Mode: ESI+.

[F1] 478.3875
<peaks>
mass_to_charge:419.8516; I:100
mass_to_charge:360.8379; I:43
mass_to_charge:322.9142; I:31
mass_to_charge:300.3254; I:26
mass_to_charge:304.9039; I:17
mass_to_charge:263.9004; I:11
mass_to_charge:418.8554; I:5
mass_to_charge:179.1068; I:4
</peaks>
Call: Tentative composition C29H52NO4+. This scan alone may not settle the call. Much of the strong signal is not assigned to this ion. Elutes at 35.3 min.

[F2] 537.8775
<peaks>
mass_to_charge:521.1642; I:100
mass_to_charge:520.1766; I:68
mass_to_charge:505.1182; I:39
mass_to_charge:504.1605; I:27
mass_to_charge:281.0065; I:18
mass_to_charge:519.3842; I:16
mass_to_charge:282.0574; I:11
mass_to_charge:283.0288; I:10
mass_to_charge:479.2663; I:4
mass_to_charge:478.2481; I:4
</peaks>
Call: Reads as inorganic or metal-containing ion. This scan alone may not settle the call. Elutes at 35.4 min.

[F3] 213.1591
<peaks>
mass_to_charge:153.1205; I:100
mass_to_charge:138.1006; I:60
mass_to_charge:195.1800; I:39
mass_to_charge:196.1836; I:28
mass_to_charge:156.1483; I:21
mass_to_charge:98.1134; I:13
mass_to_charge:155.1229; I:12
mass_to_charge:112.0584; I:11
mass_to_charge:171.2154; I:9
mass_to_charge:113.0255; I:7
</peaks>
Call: Composition C11H21N2O2+; not identified further. This scan alone may not settle the call. Much of the strong signal is not assigned to this ion. Elutes at 35.3 min.

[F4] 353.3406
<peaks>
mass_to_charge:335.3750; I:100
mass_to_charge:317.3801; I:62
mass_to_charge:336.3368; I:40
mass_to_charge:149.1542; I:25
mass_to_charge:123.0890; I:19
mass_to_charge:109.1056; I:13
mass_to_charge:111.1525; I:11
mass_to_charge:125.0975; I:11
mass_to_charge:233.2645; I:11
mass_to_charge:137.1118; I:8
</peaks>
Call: Composition C23H45O2+; not identified further. This scan alone may not settle the call. Much of the strong signal is not assigned to this ion. Elutes at 35.1 min.

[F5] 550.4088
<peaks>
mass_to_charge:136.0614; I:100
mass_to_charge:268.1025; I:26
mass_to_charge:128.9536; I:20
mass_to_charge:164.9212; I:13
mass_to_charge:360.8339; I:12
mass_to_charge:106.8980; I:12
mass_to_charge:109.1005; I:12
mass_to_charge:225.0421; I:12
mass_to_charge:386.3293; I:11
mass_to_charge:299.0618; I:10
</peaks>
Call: Fragments with one fitting formula: 109.1005 C8H13+. No confident formula. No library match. Elutes at 34.6 min.

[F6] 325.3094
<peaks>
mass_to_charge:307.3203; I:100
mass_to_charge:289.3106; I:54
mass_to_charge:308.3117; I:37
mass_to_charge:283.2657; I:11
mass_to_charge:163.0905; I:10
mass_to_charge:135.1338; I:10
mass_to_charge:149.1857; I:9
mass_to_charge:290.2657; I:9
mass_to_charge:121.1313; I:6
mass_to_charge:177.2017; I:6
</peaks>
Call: Composition C21H41O2+; not identified further. This scan alone may not settle the call. Much of the strong signal is not assigned to this ion. Elutes at 35.7 min.

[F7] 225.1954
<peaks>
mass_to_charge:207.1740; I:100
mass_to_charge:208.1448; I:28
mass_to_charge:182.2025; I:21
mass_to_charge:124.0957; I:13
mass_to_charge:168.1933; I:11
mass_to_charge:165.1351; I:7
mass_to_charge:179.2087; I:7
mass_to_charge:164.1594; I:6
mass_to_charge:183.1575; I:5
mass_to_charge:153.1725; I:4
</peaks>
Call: Composition C13H25N2O+; not identified further. This scan alone may not settle the call. Much of the strong signal is not assigned to this ion. Elutes at 35.1 min.

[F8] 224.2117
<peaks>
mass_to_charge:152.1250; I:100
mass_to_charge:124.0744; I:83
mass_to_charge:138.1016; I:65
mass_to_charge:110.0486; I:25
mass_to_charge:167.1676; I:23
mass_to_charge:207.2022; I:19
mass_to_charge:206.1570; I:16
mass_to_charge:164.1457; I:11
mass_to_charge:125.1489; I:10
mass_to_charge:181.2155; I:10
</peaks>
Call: Composition C13H26N3+; not identified further. This scan alone may not settle the call. Much of the strong signal is not assigned to this ion. Elutes at 35.8 min.

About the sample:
Organism or sample type: Homo sapiens
Mass spectrometer: LTQ Orbitrap Velos
Material: primary human airway epithelial cells
Treatment: mock infection
Time: 48 h
Method: lipidomics, positive mode, LTQ Orbitrap Velos, HSS T3 column
Extract: MPLEx chloroform/methanol, organic phase
Dataset: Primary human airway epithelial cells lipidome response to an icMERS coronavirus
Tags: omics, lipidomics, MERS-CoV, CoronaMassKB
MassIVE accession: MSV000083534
